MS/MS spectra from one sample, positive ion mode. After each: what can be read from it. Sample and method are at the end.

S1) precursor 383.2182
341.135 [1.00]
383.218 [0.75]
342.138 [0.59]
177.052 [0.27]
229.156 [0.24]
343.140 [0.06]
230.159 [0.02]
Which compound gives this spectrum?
Ion C22H32NaO4+, likely [M+Na]+ of C22H32O4; structure open. Much of the strong signal is not assigned to this ion. Retention 5.7 min.

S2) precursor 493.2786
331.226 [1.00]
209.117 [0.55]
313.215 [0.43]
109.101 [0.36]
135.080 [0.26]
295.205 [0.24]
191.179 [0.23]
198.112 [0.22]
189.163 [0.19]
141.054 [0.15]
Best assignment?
Ion C27H41O8+, likely [M+H]+ of C27H40O8; structure open. (p = 0.81). Retention 5.7 min.
Peaks: m/z 109.101 C8H13+ | m/z 135.080 C9H11O+ | m/z 141.054 C7H9O3+ | m/z 189.163 C14H21+ | m/z 191.179 C14H23+ | m/z 209.117 C12H17O3+ | m/z 295.205 C21H27O+ (C6H14O7 lost) | m/z 313.215 C21H29O2+ (C6H12O6 lost) | m/z 331.226 C21H31O3+ (C6H10O5 lost)

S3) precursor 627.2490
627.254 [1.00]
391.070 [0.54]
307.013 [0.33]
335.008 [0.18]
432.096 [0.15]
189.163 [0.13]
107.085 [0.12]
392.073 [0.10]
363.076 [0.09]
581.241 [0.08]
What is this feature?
By mass alone: 107.085 C8H11+. Retention 6.2 min.

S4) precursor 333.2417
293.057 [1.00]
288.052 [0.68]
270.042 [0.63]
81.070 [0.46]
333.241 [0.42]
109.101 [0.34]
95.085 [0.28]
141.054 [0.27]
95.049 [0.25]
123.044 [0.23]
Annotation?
Ion C21H33O3+, likely [M+H]+ of C21H32O3; structure open. Retention 6.8 min.

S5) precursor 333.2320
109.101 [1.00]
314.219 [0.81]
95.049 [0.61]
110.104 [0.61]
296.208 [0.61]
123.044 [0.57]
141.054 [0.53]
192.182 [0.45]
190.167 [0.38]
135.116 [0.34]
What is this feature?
By mass alone: 135.116 C10H15+, 123.044 C7H7O2+, 109.101 C8H13+, 95.049 C6H7O+. Retention 7.1 min.

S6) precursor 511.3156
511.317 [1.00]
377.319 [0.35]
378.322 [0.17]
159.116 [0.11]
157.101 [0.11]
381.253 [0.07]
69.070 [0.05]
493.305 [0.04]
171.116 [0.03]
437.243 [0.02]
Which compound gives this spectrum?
Best ion formula, uncertain: C25H48N2NaO5S+. (p = 0.56). Retention 7.4 min.
Possible structures for C25H48N2O5S [M+Na]+ (probability): 18% CCCCCCCCCCCCCC(=O)SCCNC(=O)CCNC(=O)C(O)C(C)(C)CO (in silico) | 82% none of these
Peaks: m/z 69.070 C5H9+ | m/z 157.101 C12H13+ | m/z 159.116 C12H15+ | m/z 171.116 C13H15+ | m/z 381.253 C19H38N2NaO2S+ (C6H10O3 lost) | m/z 437.243 C21H38N2NaO4S+ (C4H10O lost) | m/z 493.305 C25H46N2NaO4S+ (H2O lost) | m/z 511.317 C25H48N2NaO5S+ precursor

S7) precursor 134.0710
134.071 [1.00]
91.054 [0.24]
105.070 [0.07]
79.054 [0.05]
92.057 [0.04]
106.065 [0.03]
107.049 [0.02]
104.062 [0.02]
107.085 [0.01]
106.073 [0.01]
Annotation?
Ion C7H8N3+, likely [M+H]+ of C7H7N3; structure open. Retention 7.6 min.

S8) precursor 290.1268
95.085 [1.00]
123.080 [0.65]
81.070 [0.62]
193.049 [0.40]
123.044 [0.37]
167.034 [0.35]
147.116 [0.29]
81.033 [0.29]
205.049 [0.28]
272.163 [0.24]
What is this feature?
By mass alone: 147.116 C11H15+, 123.080 C8H11O+, 123.044 C7H7O2+, 95.085 C7H11+, 81.070 C6H9+, 81.033 C5H5O+. Retention 7.9 min.

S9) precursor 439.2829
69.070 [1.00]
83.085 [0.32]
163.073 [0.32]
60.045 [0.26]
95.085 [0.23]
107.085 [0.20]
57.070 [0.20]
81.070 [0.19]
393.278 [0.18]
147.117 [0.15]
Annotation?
Best ion formula, uncertain: C28H39O4+. (p = 0.84). Retention 8.1 min.
Peaks: m/z 57.070 C4H9+ | m/z 69.070 C5H9+ | m/z 81.070 C6H9+ | m/z 83.085 C6H11+ | m/z 95.085 C7H11+ | m/z 107.085 C8H11+ | m/z 147.117 C11H15+ | m/z 393.278 C27H37O2+ (CH2O2 lost)

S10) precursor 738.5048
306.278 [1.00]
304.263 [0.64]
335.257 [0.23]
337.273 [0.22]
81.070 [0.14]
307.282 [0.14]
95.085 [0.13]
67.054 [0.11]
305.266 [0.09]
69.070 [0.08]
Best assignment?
Ion C41H73NO8P+, likely [M+H]+ of C41H72NO8P; structure open. Likely class: Glycerophospholipids. (p = 0.83). Retention 8.4 min.
Possible structures for C41H72NO8P [M+H]+ (probability): 24% CCC=CCC=CCC=CCCCCCCCC(=O)OCC(O)COP(=O)(O)OCCNC(=O)CCCCCCCC=CCC=CCCCCC | 76% none of these
Peaks: m/z 67.054 C5H7+ | m/z 69.070 C5H9+ | m/z 81.070 C6H9+ | m/z 95.085 C7H11+ | m/z 304.263 C20H34NO+ | m/z 306.278 C20H36NO+ | m/z 335.257 C21H35O3+ | m/z 337.273 C21H37O3+

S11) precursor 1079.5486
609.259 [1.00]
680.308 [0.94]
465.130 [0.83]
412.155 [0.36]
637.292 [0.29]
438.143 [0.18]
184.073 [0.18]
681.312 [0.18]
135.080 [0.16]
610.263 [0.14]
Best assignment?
By mass alone: 135.080 C9H11O+. Retention 8.4 min.

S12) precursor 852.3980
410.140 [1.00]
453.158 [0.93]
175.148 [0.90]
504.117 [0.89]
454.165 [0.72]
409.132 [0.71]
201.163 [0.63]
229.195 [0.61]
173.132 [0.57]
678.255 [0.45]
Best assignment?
By mass alone: 173.132 C13H17+. Retention 9.0 min.

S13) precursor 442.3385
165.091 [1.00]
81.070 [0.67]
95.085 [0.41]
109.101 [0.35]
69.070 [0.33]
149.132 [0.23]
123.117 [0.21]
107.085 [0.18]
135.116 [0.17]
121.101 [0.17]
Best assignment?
Best ion formula, uncertain: C29H45O3+. The selected precursor is its M+1 isotope peak. (p = 0.89). Retention 9.1 min.

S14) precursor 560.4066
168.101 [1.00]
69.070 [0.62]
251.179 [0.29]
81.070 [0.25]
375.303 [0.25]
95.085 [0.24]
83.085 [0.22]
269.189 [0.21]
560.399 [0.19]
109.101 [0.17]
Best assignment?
Candidate ion formulas, none certain: C37H54NO3+ (score 0.53, explains 100%). Under C37H54NO3+: main product ions: 375.303 C28H39+, 269.189 C19H25O+, 251.179 C19H23+, 168.101 C9H14NO2+, 109.101 C8H13+, 95.085 C7H11+, 83.085 C6H11+, 81.070 C6H9+, 69.070 C5H9+. Retention 9.4 min.

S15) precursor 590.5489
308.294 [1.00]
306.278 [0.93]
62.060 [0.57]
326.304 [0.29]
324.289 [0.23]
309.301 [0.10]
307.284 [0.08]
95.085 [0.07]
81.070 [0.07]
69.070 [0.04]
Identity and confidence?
Ion C38H72NO3+, likely [M+H]+ of C38H71NO3; structure open. (p = 0.85). Retention 9.9 min.
Peaks: m/z 62.060 C2H8NO+ | m/z 69.070 C5H9+ | m/z 81.070 C6H9+ | m/z 95.085 C7H11+ | m/z 306.278 C20H36NO+ | m/z 308.294 C20H38NO+ | m/z 324.289 C20H38NO2+ | m/z 326.304 C20H40NO2+

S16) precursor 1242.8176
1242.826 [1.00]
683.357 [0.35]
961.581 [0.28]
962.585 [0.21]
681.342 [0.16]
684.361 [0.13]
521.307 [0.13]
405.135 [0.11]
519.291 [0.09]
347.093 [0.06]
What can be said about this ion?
Unassigned. Retention 10.0 min.

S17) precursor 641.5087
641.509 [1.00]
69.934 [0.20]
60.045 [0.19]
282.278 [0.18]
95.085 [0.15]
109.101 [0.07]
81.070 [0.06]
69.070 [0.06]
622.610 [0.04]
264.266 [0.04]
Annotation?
Best ion formula, uncertain: C39H70NaO5+. This ion alone may not settle the call. Retention 11.7 min.

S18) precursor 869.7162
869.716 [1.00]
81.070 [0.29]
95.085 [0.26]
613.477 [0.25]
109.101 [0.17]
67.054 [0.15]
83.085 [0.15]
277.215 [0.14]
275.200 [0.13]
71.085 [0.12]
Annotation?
Best ion formula, uncertain: C53H98NaO7+. Retention 11.9 min.
Peaks: m/z 67.054 C5H7+ | m/z 71.085 C5H11+ | m/z 81.070 C6H9+ | m/z 83.085 C6H11+ | m/z 95.085 C7H11+ | m/z 109.101 C8H13+ | m/z 275.200 C18H27O2+ | m/z 277.215 C18H29O2+ | m/z 613.477 C37H66NaO5+ | m/z 869.716 C53H98NaO7+ precursor

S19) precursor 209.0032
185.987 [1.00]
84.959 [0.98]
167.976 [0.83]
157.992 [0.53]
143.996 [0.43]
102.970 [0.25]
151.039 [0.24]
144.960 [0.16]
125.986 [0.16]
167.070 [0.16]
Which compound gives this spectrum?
No confident match or formula. Retention 12.5 min.

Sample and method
Sample origin: Alternaria
Acquired on: Q Exactive
This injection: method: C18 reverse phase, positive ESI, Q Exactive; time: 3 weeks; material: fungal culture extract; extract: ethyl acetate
Title: Chemical and Genetic Fungal Diversity
Repository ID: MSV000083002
